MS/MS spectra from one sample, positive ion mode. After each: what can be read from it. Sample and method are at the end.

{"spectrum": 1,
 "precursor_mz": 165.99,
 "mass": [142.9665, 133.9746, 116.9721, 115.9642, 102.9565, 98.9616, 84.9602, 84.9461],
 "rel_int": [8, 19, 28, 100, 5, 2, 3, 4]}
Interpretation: Reads as inorganic or metal-containing ion. tR 6.1 min.

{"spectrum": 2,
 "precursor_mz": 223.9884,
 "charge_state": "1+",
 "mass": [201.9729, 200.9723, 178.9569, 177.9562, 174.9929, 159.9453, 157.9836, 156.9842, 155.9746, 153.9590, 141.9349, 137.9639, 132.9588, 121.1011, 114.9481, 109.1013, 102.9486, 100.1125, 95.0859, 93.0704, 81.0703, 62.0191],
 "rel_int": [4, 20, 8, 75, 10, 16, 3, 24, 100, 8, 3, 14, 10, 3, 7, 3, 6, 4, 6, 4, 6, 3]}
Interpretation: Reads as inorganic or metal-containing ion. tR 6.1 min.

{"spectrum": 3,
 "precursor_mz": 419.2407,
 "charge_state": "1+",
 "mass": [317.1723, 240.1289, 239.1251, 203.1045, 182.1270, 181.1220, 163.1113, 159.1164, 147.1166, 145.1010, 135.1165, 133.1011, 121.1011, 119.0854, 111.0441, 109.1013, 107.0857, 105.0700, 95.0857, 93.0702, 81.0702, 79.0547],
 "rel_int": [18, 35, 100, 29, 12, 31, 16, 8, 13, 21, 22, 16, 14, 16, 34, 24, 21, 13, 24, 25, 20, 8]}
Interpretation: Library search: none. Formula: undetermined. Small ions: 119.0854 C9H11+, 111.0441 C6H7O2+, 109.1013 C8H13+, 107.0857 C8H11+, 105.0700 C8H9+, 95.0857 C7H11+, 93.0702 C7H9+, 81.0702 C6H9+, 79.0547 C6H7+. tR 6.1 min.

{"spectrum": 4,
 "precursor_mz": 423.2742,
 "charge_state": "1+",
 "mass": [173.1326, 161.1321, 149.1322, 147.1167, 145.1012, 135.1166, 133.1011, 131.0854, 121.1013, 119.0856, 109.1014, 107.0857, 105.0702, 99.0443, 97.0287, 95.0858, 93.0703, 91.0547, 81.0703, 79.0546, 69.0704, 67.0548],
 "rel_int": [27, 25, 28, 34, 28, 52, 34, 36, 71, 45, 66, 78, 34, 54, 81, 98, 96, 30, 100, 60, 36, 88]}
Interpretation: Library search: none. Formula: undetermined. Small ions: 173.1326 C13H17+, 161.1321 C12H17+, 149.1322 C11H17+, 131.0854 C10H11+, 119.0856 C9H11+, 109.1014 C8H13+, 107.0857 C8H11+, 105.0702 C8H9+, 99.0443 C5H7O2+, 97.0287 C5H5O2+, 95.0858 C7H11+, 93.0703 C7H9+, 91.0547 C7H7+, 81.0703 C6H9+, 79.0546 C6H7+, 69.0704 C5H9+, 67.0548 C5H7+. Commonly read as 91.0547 (benzyl or tropylium), though other structures fit. tR 6.1 min.

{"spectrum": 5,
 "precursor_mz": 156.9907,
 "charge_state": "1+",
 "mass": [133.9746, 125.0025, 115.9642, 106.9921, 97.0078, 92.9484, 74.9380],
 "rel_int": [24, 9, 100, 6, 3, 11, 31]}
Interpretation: Reads as inorganic or metal-containing ion. tR 6.1 min.

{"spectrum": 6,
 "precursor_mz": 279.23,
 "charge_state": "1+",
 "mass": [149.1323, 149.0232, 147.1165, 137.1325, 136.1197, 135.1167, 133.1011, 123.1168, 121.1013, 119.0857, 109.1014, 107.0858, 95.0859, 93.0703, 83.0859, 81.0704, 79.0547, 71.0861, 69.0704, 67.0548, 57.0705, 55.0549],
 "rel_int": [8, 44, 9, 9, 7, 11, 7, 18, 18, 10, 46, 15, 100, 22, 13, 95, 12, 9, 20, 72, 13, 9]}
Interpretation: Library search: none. Formula: undetermined. Small ions: 149.1323 C11H17+, 137.1325 C10H17+, 123.1168 C9H15+, 83.0859 C6H11+, 79.0547 C6H7+, 71.0861 C5H11+, 69.0704 C5H9+, 67.0548 C5H7+, 57.0705 C4H9+, 55.0549 C4H7+. tR 6.1 min.

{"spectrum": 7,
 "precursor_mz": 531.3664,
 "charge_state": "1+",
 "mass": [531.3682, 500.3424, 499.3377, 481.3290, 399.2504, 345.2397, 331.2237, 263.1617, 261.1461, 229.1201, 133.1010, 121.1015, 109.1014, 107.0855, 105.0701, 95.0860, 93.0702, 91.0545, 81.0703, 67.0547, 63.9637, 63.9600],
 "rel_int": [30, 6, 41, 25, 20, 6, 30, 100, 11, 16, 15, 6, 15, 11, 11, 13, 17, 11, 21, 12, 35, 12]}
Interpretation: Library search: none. Formula: undetermined. Small ions: 109.1014 C8H13+, 107.0855 C8H11+, 105.0701 C8H9+, 95.0860 C7H11+, 93.0702 C7H9+, 91.0545 C7H7+, 81.0703 C6H9+, 67.0547 C5H7+. tR 6.2 min.

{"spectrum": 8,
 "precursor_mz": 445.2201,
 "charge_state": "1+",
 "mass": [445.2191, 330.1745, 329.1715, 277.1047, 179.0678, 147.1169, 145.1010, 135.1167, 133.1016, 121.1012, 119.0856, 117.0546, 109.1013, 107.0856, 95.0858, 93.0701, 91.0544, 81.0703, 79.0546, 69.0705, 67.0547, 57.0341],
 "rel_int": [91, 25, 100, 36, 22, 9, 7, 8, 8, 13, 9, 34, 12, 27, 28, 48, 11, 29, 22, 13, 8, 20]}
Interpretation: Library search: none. Formula: undetermined. Small ions: 119.0856 C9H11+, 117.0546 C5H9O3+, 109.1013 C8H13+, 107.0856 C8H11+, 95.0858 C7H11+, 93.0701 C7H9+, 91.0544 C7H7+, 81.0703 C6H9+, 79.0546 C6H7+, 69.0705 C5H9+, 67.0547 C5H7+, 57.0341 C3H5O+. tR 6.2 min.

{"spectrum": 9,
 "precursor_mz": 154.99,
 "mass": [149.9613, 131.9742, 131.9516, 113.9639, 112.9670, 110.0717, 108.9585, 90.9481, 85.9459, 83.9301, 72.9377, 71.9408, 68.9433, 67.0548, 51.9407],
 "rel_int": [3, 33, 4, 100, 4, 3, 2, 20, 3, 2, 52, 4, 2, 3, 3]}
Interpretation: Reads as inorganic or metal-containing ion. tR 6.2 min.

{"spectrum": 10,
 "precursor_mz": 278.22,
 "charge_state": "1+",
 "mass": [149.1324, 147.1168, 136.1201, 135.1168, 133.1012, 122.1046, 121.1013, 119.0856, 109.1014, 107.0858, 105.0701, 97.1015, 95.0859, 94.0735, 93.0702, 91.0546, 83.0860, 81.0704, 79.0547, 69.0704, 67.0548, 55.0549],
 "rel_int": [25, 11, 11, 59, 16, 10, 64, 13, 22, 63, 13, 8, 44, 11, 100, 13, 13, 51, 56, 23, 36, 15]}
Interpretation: Composition C18H29O2+; not identified further. Likely class: Fatty Acyls. The selected precursor is its M+1 isotope peak. tR 6.2 min.

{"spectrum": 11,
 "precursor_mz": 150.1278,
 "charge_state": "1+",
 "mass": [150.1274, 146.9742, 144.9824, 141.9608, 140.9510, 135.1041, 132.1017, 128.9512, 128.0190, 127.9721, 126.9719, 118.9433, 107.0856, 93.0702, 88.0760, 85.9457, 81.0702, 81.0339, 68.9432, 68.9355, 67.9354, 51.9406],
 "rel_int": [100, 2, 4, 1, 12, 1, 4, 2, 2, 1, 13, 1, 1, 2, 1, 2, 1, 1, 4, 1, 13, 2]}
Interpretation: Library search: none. Formula: undetermined. Small ions: 107.0856 C8H11+, 93.0702 C7H9+, 81.0702 C6H9+. tR 6.2 min.

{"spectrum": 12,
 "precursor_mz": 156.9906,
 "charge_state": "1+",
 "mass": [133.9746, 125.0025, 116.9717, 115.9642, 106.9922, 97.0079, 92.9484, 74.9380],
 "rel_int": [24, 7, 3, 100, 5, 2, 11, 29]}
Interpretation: Reads as inorganic or metal-containing ion. tR 6.2 min.

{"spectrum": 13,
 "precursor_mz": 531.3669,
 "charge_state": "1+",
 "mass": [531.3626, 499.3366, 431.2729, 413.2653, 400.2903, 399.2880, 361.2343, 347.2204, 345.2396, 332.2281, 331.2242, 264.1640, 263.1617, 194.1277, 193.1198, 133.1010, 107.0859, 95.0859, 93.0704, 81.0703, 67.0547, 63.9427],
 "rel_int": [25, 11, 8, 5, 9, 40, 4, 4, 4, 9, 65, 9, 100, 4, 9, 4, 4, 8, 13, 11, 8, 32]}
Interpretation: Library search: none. Formula: undetermined. Small ions: 95.0859 C7H11+, 93.0704 C7H9+, 81.0703 C6H9+, 67.0547 C5H7+. tR 6.2 min.

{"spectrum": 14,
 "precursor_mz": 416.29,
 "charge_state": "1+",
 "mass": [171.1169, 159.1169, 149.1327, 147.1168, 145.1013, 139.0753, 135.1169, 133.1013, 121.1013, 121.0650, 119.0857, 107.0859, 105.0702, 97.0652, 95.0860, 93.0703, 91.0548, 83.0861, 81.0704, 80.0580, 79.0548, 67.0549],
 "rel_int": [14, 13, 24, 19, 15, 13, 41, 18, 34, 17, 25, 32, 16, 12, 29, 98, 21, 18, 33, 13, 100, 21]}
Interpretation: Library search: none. Formula: undetermined. Small ions: 171.1169 C13H15+, 159.1169 C12H15+, 149.1327 C11H17+, 121.0650 C8H9O+, 119.0857 C9H11+, 107.0859 C8H11+, 105.0702 C8H9+, 97.0652 C6H9O+, 95.0860 C7H11+, 93.0703 C7H9+, 91.0548 C7H7+, 83.0861 C6H11+, 81.0704 C6H9+, 79.0548 C6H7+, 67.0549 C5H7+. Commonly read as 91.0548 (benzyl or tropylium), though other structures fit. tR 6.2 min.

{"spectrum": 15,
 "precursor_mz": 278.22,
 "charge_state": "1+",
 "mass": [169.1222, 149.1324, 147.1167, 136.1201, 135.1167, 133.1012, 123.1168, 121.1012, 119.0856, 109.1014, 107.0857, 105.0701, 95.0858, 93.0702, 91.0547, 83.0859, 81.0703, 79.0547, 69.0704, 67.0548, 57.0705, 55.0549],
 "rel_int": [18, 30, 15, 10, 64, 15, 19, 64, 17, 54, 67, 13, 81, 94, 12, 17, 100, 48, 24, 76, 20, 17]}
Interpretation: Ion formula probably C18H29O2+. The selected precursor is its M+1 isotope peak. tR 6.2 min.

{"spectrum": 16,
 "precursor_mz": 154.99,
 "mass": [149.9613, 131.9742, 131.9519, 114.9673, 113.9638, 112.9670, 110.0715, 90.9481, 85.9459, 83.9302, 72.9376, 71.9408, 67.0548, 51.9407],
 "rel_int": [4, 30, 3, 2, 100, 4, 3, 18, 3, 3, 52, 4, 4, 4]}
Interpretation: Reads as inorganic or metal-containing ion. tR 6.2 min.

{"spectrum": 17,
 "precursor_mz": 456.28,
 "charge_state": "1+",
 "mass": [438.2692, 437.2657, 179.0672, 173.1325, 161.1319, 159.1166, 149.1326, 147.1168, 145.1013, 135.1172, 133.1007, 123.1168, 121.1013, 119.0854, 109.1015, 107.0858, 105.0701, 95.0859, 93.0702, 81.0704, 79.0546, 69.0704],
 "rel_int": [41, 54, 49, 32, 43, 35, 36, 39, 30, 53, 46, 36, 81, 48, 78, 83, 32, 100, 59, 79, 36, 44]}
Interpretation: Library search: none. Formula: undetermined. Small ions: 173.1325 C13H17+, 159.1166 C12H15+, 149.1326 C11H17+, 123.1168 C9H15+, 119.0854 C9H11+, 109.1015 C8H13+, 107.0858 C8H11+, 105.0701 C8H9+, 95.0859 C7H11+, 93.0702 C7H9+, 81.0704 C6H9+, 79.0546 C6H7+, 69.0704 C5H9+. tR 6.2 min.

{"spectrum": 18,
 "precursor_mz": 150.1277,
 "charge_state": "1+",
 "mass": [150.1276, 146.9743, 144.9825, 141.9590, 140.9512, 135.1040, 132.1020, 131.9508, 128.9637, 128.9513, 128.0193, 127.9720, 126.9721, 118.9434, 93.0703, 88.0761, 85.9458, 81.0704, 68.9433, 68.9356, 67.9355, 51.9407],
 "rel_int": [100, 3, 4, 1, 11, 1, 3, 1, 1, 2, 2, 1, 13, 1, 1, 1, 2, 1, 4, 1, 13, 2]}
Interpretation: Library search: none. Formula: undetermined. Small ions: 93.0703 C7H9+, 81.0704 C6H9+. tR 6.2 min.

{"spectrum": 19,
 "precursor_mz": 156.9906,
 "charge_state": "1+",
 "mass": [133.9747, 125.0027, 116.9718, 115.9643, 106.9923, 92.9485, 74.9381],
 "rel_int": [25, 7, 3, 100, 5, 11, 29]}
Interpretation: Reads as inorganic or metal-containing ion. tR 6.2 min.

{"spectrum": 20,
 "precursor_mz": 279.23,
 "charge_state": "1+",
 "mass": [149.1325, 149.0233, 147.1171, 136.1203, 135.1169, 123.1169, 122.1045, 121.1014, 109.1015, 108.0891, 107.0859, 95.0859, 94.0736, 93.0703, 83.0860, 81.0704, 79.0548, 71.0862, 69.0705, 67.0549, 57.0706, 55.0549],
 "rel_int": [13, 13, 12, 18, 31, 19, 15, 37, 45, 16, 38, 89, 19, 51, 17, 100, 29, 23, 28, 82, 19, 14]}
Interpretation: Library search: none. Formula: undetermined. Small ions: 149.1325 C11H17+, 123.1169 C9H15+, 83.0860 C6H11+, 79.0548 C6H7+, 71.0862 C5H11+, 69.0705 C5H9+, 67.0549 C5H7+, 57.0706 C4H9+, 55.0549 C4H7+. tR 6.3 min.

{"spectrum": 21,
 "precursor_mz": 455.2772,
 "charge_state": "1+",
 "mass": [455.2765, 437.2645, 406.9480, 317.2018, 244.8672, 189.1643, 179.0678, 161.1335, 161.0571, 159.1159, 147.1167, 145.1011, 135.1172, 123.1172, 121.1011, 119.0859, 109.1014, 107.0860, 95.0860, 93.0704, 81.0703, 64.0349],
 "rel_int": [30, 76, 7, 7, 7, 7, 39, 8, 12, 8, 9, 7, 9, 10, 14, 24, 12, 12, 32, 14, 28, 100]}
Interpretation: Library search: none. Formula: undetermined. Small ions: 123.1172 C9H15+, 119.0859 C9H11+, 109.1014 C8H13+, 107.0860 C8H11+, 95.0860 C7H11+, 93.0704 C7H9+, 81.0703 C6H9+. tR 6.3 min.

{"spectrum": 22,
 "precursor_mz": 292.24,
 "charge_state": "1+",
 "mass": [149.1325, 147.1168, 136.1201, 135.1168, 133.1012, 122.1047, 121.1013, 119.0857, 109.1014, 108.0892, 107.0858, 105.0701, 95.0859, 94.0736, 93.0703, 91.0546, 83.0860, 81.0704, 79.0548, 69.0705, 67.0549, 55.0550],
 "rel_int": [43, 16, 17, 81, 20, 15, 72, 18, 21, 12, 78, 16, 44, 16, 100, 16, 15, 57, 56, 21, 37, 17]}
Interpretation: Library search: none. Formula: undetermined. Small ions: 149.1325 C11H17+, 119.0857 C9H11+, 109.1014 C8H13+, 107.0858 C8H11+, 105.0701 C8H9+, 95.0859 C7H11+, 93.0703 C7H9+, 91.0546 C7H7+, 83.0860 C6H11+, 81.0704 C6H9+, 79.0548 C6H7+, 69.0705 C5H9+, 67.0549 C5H7+, 55.0550 C4H7+. Commonly read as 91.0546 (benzyl or tropylium), though other structures fit. tR 6.3 min.

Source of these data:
Source: Euphorbiaceae
MS platform: Q-Exactive Plus
Preparation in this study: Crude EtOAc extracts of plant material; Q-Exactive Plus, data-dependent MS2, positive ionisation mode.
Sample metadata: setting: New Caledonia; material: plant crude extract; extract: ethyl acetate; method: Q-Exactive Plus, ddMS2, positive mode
Study: New Caledonian Euphorbiaceae part1
